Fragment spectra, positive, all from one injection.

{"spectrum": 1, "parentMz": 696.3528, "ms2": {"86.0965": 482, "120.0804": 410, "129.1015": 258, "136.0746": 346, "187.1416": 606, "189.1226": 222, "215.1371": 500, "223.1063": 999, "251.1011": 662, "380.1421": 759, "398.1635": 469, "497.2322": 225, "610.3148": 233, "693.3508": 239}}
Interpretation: Small ions: 86.0965 C5H12N+. Retention 4.5 min.

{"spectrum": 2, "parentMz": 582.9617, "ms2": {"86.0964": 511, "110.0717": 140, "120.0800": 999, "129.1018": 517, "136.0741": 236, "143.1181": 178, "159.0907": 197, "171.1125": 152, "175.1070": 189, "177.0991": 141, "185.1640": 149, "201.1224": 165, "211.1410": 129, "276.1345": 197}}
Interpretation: Small ions: 159.0907 C10H11N2+, 143.1181 C7H15N2O+, 86.0964 C5H12N+. Retention 4.5 min.

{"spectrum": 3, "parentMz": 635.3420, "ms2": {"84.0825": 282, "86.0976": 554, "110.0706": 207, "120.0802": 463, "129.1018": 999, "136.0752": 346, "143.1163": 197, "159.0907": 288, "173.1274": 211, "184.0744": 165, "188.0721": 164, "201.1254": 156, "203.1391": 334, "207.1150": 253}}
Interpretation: Small ions: 159.0907 C10H11N2+, 110.0706 C5H8N3+. Retention 4.6 min.

{"spectrum": 4, "parentMz": 514.2845, "ms2": {"86.0985": 147, "110.0719": 177, "120.0815": 219, "129.1039": 194, "227.1461": [196, "C13H23OS+"], "253.1619": [155, "C15H25OS+"], "317.2266": [241, "C24H29+"], "335.2398": 999, "336.2426": 261, "353.2495": [526, "C21H37O2S+"], "460.2561": 397, "461.2578": 168, "478.2668": 406, "496.2792": 158}}
Interpretation: Tentatively 7-oxo-taurodeoxycholate, CC(CCC(=O)NCCS(=O)(=O)O)C1CCC2C3C(=O)CC4CC(O)CCC4(C)C3CC(O)C12C (C26H43NO7S, [M+H]+). (p = 0.68). Retention 4.6 min.
Chance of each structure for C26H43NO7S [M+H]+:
- 7-oxo-taurodeoxycholate, CC(CCC(=O)NCCS(=O)(=O)O)C1CCC2C3C(=O)CC4CC(O)CCC4(C)C3CC(O)C12C: 0.68
- none of these: 0.32

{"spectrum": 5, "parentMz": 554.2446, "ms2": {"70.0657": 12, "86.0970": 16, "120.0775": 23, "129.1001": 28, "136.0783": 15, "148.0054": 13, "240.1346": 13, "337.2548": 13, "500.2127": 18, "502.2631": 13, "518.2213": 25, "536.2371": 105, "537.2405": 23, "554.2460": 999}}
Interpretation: Losses from the precursor: 2 H2O to 518.2213, 3 H2O to 500.2127. Small ions: 86.0970 C5H12N+, 70.0657 C4H8N+. Retention 4.9 min.

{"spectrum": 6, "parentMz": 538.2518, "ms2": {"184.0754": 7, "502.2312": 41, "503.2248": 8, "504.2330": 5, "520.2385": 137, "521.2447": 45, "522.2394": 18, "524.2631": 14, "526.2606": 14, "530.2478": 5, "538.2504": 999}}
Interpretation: Losses from the precursor: H2O to 520.2385, 2 H2O to 502.2312. Ranked ion formulas (unconfirmed): C34H37NO3P+, score 0.82; C27H37N3NaO7+, score 0.11. The first would be C34H36NO3P as [M+H]+. Retention 5.3 min.

{"spectrum": 7, "parentMz": 533.3134, "ms2": {"145.1009": 33, "159.1169": 35, "213.1635": 34, "227.1792": 31, "241.1952": 28, "253.1953": 35, "255.2108": 38, "291.2318": 22, "381.3152": 28, "399.3258": [999, "C24H47O2S+"], "400.3294": 320, "401.3329": 48, "417.3371": [200, "C24H49O3S+"], "418.3400": 63}}
Interpretation: [M+H]+ of C27H48O8S; a weak lead is CC(CCCC(CO)CO)C1CCC2C3C(O)CC4CC(OS(=O)(=O)O)CCC4(C)C3CC(O)C12C or something close to it. (p = 0.52). Retention 5.4 min.
Chance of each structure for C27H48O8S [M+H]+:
- 5b-Cyprinol sulfate, CC(CCCC(CO)COS(=O)(=O)O)C1CCC2C3C(O)CC4CC(O)CCC4(C)C3CC(O)C12C: 0.25
- CC(CCCC(CO)CO)C1CCC2C3C(O)CC4CC(OS(=O)(=O)O)CCC4(C)C3CC(O)C12C: 0.09
- CC(CO)C(CCC(C)C1CCC2C3C(O)CC4CC(O)CCC4(C)C3CC(O)C12C)OS(=O)(=O)O (in silico): 0.03
- none of these: 0.63

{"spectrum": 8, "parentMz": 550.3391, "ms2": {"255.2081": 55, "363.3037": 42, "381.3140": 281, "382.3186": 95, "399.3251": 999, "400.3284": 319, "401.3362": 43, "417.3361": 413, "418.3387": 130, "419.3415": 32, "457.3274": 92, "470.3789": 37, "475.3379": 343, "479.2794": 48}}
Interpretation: The ion is C27H52NO8S+. Another ion of the same compound would help confirm this. Retention 5.4 min.

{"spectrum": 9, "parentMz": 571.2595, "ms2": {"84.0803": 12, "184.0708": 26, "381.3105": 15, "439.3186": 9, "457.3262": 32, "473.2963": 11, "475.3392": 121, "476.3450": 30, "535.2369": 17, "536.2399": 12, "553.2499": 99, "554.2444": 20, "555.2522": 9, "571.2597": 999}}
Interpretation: Losses from the precursor: H2O to 553.2499, 2 H2O to 535.2369. Small ions: 84.0803 C5H10N+. Retention 5.5 min.

{"spectrum": 10, "parentMz": 238.1425, "ms2": {"108.0805": 34, "109.0643": [92, "C7H9O+"], "119.0850": [50, "C9H11+"], "121.0886": 30, "135.1033": 23, "136.1115": [290, "C9H14N+"], "137.0958": 39, "148.0757": [168, "C9H10NO+ (C4H10O2 lost)"], "149.0795": 32, "150.1275": [54, "C10H16N+ (C3H4O3 lost)"], "162.0918": 26, "178.1217": [999, "C11H16NO+ (C2H4O2 lost)"], "179.1245": 92, "238.1426": [120, "precursor"]}}
Interpretation: Ion C13H20NO3+, likely [M+H]+ of C13H19NO3; structure open. (p = 0.86). Retention 5.5 min.

{"spectrum": 11, "parentMz": 613.3932, "ms2": {"117.0687": [302, "C9H9+"], "131.0845": [396, "C10H11+"], "133.1012": [233, "C10H13+"], "143.0867": 225, "145.1012": [323, "C11H13+"], "157.1022": 257, "159.1153": [225, "C12H15+"], "171.1153": [346, "C13H15+"], "173.1318": [230, "C13H17+"], "183.1161": [229, "C14H15+"], "225.1642": [214, "C17H21+"], "365.3192": 999, "366.3225": 286, "383.3277": [343, "C27H43O+"]}}
Interpretation: Ion C33H57O10+, likely [M+H]+ of C33H56O10; structure open. This scan alone may not settle the call. (p = 0.91). Retention 5.9 min.
Chance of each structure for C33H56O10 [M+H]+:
- cholestane-3,7,12,25-tetrol-3-glucuronide, CC(CCCC(C)(C)O)C1CCC2C3C(O)CC4CC(OC5OC(C(=O)O)C(O)C(O)C5O)CCC4(C)C3CC(O)C12C: 0.41
- CC(C)CC(CC(C)C1CCC2C3C(O)CC4CC(O)CCC4(C)C3CC(O)C12C)OC1OC(C(=O)O)C(O)C(O)C1O: 0.05
- none of these: 0.54

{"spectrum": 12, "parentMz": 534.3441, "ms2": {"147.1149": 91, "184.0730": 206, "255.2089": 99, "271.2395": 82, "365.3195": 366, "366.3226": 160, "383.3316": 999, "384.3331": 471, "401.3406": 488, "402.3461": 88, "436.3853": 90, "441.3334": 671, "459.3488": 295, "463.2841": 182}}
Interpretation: The ion is C27H52NO7S+. Another ion of the same compound would help confirm this. Retention 6.0 min.

{"spectrum": 13, "parentMz": 500.3115, "ms2": {"86.0965": [75, "C5H12N+"], "104.1072": [815, "C5H14NO+"], "124.9984": 325, "184.0380": 28, "184.0728": [999, "C5H15NO4P+"], "185.0752": 67, "464.2701": 24, "500.3139": [615, "precursor"]}}
Interpretation: The ion is C26H47NO6P+. Likely class: Glycerophospholipids. (p = 0.97). Retention 6.2 min.

{"spectrum": 14, "parentMz": 492.3055, "ms2": {"86.0978": 64, "104.1069": [226, "C5H14NO+"], "125.0006": 39, "146.9834": [74, "C4H4O4P+"], "184.0716": [999, "C5H15NO4P+"], "185.0765": 72, "285.2432": [65, "C17H33O3+"], "309.2409": 30, "431.2104": 43, "474.2918": 39, "492.3082": [124, "precursor"]}}
Interpretation: Ion C24H47NO7P+, likely [M+H]+ of C24H46NO7P; structure open. This scan alone may not settle the call. (p = 0.80). Retention 6.3 min.

{"spectrum": 15, "parentMz": 452.3121, "ms2": {"86.0969": [131, "C5H12N+"], "104.1067": [849, "C5H14NO+"], "105.1097": 47, "124.9992": [334, "C2H6O4P+"], "166.0614": 25, "184.0726": [999, "C5H15NO4P+"], "185.0763": 57, "452.3124": [546, "precursor"]}}
Interpretation: A weak lead: LPC O-14:1, C22H46NO6P, [M+H]+. (p = 0.57). Retention 6.3 min.

{"spectrum": 16, "parentMz": 437.1919, "ms2": {"110.0720": 80, "150.0679": [34, "C9H10O2+•"], "156.0776": 46, "168.0772": [125, "C9H12O3+•"], "437.1920": [999, "precursor"]}}
Interpretation: Ion formula probably C24H30NaO6+. This scan alone may not settle the call. (p = 0.76). Retention 6.3 min.

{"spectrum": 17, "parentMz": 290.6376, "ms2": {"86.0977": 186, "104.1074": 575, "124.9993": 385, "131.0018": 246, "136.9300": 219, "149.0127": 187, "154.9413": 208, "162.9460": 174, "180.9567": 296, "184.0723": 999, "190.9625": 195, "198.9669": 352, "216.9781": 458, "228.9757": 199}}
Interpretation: Unknown. Retention 6.5 min.

{"spectrum": 18, "parentMz": 564.3048, "ms2": {"86.0969": [46, "C5H12N+"], "104.1066": [366, "C5H14NO+"], "146.9811": [164, "C2H5NaO4P+"], "184.0718": 72, "341.1763": 86, "359.2571": [52, "C23H35O3+"], "477.1691": 62, "505.2302": [999, "C25H39NaO7P+ (C3H9N lost)"], "506.2345": 288, "507.2360": 54, "524.3121": 84, "561.2939": 41, "561.8002": 32, "564.3033": 144}}
Interpretation: Likely the lipid LPC 20:5 (C28H48NO7P, [M+Na]+). (p = 0.72). Retention 6.5 min.

{"spectrum": 19, "parentMz": 454.3281, "ms2": {"86.0969": [96, "C5H12N+"], "104.1067": [843, "C5H14NO+"], "105.1108": 44, "124.9989": [279, "C2H6O4P+"], "166.0620": 30, "184.0723": [999, "C5H15NO4P+"], "185.0758": 54, "311.2563": [77, "C19H35O3+"], "454.3271": [636, "precursor"]}}
Interpretation: Likely the lipid LPC O-14:0 (C22H48NO6P, [M+H]+). (p = 0.80). Retention 6.6 min.

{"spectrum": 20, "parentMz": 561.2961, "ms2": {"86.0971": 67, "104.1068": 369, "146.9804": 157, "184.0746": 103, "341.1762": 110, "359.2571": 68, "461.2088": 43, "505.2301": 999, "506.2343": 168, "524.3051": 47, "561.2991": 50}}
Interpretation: Small ions: 104.1068 C5H14NO+, 86.0971 C5H12N+. Retention 6.6 min.

{"spectrum": 21, "parentMz": 466.3285, "ms2": {"86.0963": [77, "C5H12N+"], "104.1065": [797, "C5H14NO+"], "105.1101": 83, "110.0726": 44, "124.9993": [271, "C2H6O4P+"], "135.1172": 26, "156.0735": 42, "184.0724": [999, "C5H15NO4P+"], "185.0771": 47, "438.3123": 25, "466.3271": [612, "precursor"]}}
Interpretation: A weak lead: LPC O-15:1, C23H48NO6P, [M+H]+. (p = 0.83). Retention 6.6 min.

{"spectrum": 22, "parentMz": 570.2809, "ms2": {"88.0401": [174, "C3H6NO2+"], "98.9837": [195, "H4O4P+"], "106.0499": [118, "C3H8NO3+"], "119.0841": 105, "131.0846": [132, "C10H11+"], "133.1001": [95, "C10H13+"], "145.1008": [133, "C11H13+"], "155.0108": [133, "C3H8O5P+"], "173.0201": [298, "C3H10O6P+"], "184.0724": [367, "C5H15NO4P+"], "311.2345": 89, "385.2721": 999, "386.2775": 321, "398.2674": 96}}
Interpretation: Likely the lipid LPS 22:6 (C28H44NO9P, [M+H]+). (p = 0.80). Retention 6.7 min.

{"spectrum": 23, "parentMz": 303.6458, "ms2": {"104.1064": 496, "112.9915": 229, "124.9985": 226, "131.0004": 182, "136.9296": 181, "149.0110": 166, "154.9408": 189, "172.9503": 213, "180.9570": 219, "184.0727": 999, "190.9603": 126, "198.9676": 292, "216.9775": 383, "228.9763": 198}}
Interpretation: Not annotated. Retention 6.8 min.

{"spectrum": 24, "parentMz": 590.3190, "ms2": {"86.0960": [45, "C5H12N+"], "104.1068": [368, "C5H14NO+"], "146.9808": [159, "C2H5NaO4P+"], "184.0728": 96, "367.1919": 91, "385.2722": 63, "503.1867": 48, "531.2468": [999, "C27H41NaO7P+ (C3H9N lost)"], "532.2505": 317, "533.2535": 60, "550.3306": [62, "C30H49NO6P+ (HNaO lost)"], "587.3104": 45, "587.8104": 47, "590.3188": 163}}
Interpretation: A weak lead: LPC 22:6, C30H50NO7P, [M+Na]+. (p = 0.62). Retention 6.8 min.

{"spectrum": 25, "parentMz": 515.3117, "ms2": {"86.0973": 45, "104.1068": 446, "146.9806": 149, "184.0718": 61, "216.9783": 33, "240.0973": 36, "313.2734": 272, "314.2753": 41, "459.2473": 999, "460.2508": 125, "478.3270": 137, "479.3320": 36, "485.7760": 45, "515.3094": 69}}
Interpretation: Losses from the precursor: C4H8 to 459.2473. Small ions: 104.1068 C5H14NO+. Retention 7.0 min.

{"spectrum": 26, "parentMz": 482.3602, "ms2": {"86.0964": [95, "C5H12N+"], "104.1069": [925, "C5H14NO+"], "105.1101": 51, "124.9995": [293, "C2H6O4P+"], "166.0630": 23, "181.0252": [42, "C5H10O5P+"], "184.0723": [999, "C5H15NO4P+"], "185.0755": 74, "240.0960": 52, "339.2919": 24, "464.3487": 28, "480.3424": 202, "482.3601": [711, "precursor"]}}
Interpretation: Likely the lipid LPC O-16:0 (C24H52NO6P, [M+H]+). (p = 0.75). Retention 7.2 min.

{"spectrum": 27, "parentMz": 510.3933, "ms2": {"86.0966": [115, "C5H12N+"], "104.1074": [800, "C5H14NO+"], "124.9985": [293, "C2H6O4P+"], "184.0728": [999, "C5H15NO4P+"], "185.0730": 54, "341.3062": 44, "508.3729": 119, "508.5797": 44, "510.3928": [828, "precursor"]}}
Interpretation: Likely the lipid LPC O-18:0 (C26H56NO6P, [M+H]+). (p = 0.77). Retention 7.8 min.

{"spectrum": 28, "parentMz": 475.2977, "ms2": {"147.1174": 39, "175.0126": 30, "251.0475": 999, "252.0526": 119, "307.1096": [949, "C16H20O4P+"], "308.1136": 203, "363.1731": [861, "C20H28O4P+"], "364.1780": 157, "365.1762": 36, "419.2333": [80, "C24H36O4P+ (C4H8 lost)"]}}
Interpretation: Ion C28H44O4P+, likely [M+H]+ of C28H43O4P; structure open. Likely class: Organic phosphoric acids and derivatives. (p = 0.90). Retention 8.3 min.
Chance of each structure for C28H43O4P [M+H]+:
- bis(2,4-ditert-butylphenyl) hydrogen phosphate, CC(C)(C)c1ccc(OP(=O)(O)Oc2ccc(C(C)(C)C)cc2C(C)(C)C)c(C(C)(C)C)c1: 0.30
- bis(2,6-ditert-butylphenyl) hydrogen phosphate, CC(C)(C)c1cccc(C(C)(C)C)c1OP(=O)(O)Oc1c(C(C)(C)C)cccc1C(C)(C)C: 0.07
- CC(C)(C)CC(C)(C)c1ccc(OP(=O)(O)Oc2ccc(C(C)(C)CC(C)(C)C)cc2)cc1: 0.04
- bis(3,5-ditert-butylphenyl) hydrogen phosphate, CC(C)(C)c1cc(OP(=O)(O)Oc2cc(C(C)(C)C)cc(C(C)(C)C)c2)cc(C(C)(C)C)c1: 0.03
- none of these: 0.56

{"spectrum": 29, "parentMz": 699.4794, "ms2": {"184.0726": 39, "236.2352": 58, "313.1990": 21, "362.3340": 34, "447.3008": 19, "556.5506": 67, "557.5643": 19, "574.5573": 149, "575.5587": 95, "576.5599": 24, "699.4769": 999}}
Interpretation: Ion formula probably C39H70O8P+. What was isolated is the M+2 isotope of that ion. Retention 9.5 min.

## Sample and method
Source given for the study: food metagenome
MS platform: maXis
Extract: ethanol
Material: food and beverage
Method: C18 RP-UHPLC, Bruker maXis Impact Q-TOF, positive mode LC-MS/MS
Data set: Global Foodomics dataset 3500
